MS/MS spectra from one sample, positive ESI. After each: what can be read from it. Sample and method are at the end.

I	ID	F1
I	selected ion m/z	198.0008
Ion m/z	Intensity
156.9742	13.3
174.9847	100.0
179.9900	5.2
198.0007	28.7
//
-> Reads as inorganic or metal-containing ion. It comes off at 1.0 min.

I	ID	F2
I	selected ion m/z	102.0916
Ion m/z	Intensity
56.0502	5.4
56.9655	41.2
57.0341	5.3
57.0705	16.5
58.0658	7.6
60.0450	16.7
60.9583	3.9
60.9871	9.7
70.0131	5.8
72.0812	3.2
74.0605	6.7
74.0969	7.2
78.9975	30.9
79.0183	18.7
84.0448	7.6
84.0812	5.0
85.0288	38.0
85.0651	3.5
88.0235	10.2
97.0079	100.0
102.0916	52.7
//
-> Composition C5H12NO+; not identified further. Some main peaks are unassigned, so the spectrum may be mixed. It comes off at 1.1 min.

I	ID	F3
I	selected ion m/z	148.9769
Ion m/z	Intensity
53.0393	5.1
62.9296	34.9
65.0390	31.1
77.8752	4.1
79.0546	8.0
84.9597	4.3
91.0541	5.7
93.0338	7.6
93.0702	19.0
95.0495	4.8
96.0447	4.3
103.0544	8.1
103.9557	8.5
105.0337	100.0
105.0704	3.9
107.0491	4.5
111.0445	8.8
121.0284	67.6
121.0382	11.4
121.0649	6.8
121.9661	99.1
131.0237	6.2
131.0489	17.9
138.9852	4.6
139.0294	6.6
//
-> Mass differences fit HCN to 121.9661. No formula scored well. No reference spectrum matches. It comes off at 1.1 min.

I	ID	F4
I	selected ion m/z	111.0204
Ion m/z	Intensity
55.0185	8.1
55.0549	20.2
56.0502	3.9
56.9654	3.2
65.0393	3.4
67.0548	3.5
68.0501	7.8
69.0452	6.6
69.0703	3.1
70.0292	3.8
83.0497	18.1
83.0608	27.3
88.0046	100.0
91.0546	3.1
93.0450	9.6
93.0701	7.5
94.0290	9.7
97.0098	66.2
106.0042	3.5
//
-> Low-mass fragments fit 55.0185 C3H3O+. No formula scored well. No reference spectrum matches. It comes off at 1.0 min.

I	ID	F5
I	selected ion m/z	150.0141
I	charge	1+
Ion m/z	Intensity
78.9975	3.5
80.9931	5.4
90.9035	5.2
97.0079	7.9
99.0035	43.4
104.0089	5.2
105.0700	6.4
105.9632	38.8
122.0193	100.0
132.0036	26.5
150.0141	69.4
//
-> Mass differences fit H2O to 132.0036, CO to 122.0193. No formula scored well. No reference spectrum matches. It comes off at 1.0 min.

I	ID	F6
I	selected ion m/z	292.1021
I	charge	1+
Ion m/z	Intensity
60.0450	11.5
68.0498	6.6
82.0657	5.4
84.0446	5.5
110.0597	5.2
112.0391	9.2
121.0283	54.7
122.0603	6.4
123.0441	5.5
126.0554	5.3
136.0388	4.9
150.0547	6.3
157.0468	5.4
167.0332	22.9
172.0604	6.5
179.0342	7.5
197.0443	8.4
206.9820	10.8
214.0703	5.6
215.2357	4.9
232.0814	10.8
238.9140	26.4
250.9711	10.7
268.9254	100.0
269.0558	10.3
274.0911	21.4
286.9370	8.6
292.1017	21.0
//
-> Ion C11H18NO8+, likely [M+H]+ of C11H17NO8; structure open. Some main peaks are unassigned, so the spectrum may be mixed. It comes off at 1.1 min.

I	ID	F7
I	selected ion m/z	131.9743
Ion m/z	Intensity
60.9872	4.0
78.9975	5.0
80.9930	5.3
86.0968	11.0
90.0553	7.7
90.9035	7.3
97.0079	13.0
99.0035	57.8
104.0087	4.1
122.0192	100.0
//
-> No formula scored well. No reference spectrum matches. It comes off at 1.0 min.

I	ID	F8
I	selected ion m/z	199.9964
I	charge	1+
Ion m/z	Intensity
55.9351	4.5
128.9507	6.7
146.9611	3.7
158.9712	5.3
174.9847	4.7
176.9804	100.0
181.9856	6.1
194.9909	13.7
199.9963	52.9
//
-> Reads as inorganic or metal-containing ion. It comes off at 1.0 min.

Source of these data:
Acquired on: q-exactive plus
Study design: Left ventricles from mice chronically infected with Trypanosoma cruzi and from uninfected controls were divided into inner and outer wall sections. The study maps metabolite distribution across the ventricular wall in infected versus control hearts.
Run type: blank
Dataset: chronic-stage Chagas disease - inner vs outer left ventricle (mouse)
